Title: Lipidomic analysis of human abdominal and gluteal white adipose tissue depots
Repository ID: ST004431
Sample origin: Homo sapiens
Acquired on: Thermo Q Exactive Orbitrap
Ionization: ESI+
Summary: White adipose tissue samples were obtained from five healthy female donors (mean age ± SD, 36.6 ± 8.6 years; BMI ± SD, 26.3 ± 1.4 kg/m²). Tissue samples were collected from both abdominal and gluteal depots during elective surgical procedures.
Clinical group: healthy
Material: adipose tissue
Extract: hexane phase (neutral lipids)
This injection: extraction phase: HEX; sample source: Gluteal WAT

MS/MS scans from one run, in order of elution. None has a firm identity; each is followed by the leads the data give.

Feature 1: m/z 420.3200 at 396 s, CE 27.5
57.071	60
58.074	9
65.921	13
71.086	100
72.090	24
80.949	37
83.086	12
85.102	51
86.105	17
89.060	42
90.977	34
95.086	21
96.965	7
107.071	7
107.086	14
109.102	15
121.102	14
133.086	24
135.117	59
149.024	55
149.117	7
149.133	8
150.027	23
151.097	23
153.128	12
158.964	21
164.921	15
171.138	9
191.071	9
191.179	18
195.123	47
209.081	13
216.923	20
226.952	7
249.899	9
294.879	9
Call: [M+H]+ of C26H42O4; a weak lead is Diisononyl phthalate, CC(C)CCCCCCOC(=O)c1ccccc1C(=O)OCCCCCCC(C)C or something close to it. Likely class: Benzene and substituted derivatives. What was isolated is the M+1 isotope of that ion. Estimated probability 0.52. The spectrum may be mixed.

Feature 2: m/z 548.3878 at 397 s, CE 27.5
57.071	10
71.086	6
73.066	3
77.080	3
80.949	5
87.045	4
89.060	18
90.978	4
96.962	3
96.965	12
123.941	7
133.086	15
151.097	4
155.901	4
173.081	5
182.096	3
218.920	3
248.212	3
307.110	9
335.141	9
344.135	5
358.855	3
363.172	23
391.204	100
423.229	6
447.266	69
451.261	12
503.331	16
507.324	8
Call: Best ion formula, uncertain: C32H55NO4P+. The call may need more than this one scan. Estimated probability 0.51.
Annotated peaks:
- 57.071: C4H9+
- 71.086: C5H11+
- 307.110: C16H20O4P+
- 335.141: C18H24O4P+
- 391.204: C22H32O4P+
- 447.266: C26H40O4P+
- 503.331: C30H48O4P+

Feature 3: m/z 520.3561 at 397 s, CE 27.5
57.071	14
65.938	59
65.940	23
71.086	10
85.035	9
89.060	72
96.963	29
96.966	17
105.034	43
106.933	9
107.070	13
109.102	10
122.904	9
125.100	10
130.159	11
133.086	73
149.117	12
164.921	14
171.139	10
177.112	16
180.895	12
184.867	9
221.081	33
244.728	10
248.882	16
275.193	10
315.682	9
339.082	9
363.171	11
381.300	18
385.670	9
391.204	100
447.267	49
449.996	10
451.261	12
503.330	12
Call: Best ion formula, uncertain: C30H51NO4P+.

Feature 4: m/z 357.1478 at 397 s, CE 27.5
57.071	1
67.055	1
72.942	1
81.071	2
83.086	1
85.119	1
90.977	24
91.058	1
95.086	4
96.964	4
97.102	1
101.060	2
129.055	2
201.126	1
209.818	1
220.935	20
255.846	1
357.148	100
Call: By mass alone: 129.055 C6H9O3+, 101.060 C5H9O2+, 97.102 C7H13+, 95.086 C7H11+, 83.086 C6H11+, 81.071 C6H9+, 67.055 C5H7+. No confident formula. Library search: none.

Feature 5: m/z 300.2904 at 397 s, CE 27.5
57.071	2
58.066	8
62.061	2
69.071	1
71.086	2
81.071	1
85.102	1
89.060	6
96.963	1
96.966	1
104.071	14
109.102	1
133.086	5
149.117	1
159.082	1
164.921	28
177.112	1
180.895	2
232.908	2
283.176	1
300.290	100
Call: Ion formula C18H38NO2+; adduct and structure open.

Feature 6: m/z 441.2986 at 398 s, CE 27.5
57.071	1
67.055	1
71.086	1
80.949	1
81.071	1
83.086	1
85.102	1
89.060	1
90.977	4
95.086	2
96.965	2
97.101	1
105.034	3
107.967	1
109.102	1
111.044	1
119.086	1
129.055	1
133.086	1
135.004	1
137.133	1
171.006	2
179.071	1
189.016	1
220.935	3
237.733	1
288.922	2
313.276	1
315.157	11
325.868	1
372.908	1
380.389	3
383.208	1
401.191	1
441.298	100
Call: Ion formula C26H42NaO4+; adduct and structure open.

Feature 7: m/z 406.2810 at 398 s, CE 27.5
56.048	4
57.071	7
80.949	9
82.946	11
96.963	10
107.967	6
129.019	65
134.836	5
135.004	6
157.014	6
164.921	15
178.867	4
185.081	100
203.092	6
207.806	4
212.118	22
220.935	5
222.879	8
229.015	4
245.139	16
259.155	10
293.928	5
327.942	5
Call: [M+NH4]+ of C20H36O7; a weak lead is CCCCCCOC(=O)C(O)(CC(=O)OCCCC)CC(=O)OCCCC or something close to it. Likely class: Carboxylic acids and derivatives. Estimated probability 0.52.
Structure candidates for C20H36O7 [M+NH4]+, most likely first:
- 0.41 CCCCCCOC(=O)C(O)(CC(=O)OCCCC)CC(=O)OCCCC
- 0.07 CCCCCCOC(=O)CC(O)(CC(=O)OCCCC)C(=O)OCCCC (in silico)
- 0.52 something else
Annotated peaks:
- 57.071: C4H9+
- 129.019: C5H5O4+
- 157.014: C6H5O5+
- 185.081: C9H13O4+
- 203.092: C9H15O5+
- 245.139: C12H21O5+
- 259.155: C13H23O5+

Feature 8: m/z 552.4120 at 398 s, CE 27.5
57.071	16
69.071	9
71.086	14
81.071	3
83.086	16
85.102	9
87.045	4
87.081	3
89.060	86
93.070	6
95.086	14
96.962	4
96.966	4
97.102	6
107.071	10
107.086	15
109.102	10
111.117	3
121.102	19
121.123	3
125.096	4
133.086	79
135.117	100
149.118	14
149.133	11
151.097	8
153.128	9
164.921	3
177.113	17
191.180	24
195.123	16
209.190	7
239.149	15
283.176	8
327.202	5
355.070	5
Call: Best ion formula, uncertain: C28H58NO9+. Estimated probability 0.64.
Annotated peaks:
- 57.071: C4H9+
- 69.071: C5H9+
- 71.086: C5H11+
- 83.086: C6H11+
- 85.102: C6H13+
- 87.045: C4H7O2+
- 89.060: C4H9O2+
- 93.070: C7H9+
- 95.086: C7H11+
- 97.102: C7H13+
- 107.071: C4H11O3+
- 107.086: C8H11+
- 109.102: C8H13+
- 125.096: C8H13O+
- 133.086: C6H13O3+
- 151.097: C6H15O4+
- 153.128: C10H17O+
- 177.113: C8H17O4+
- 191.180: C14H23+
- 195.123: C8H19O5+
- 209.190: C14H25O+
- 283.176: C12H27O7+
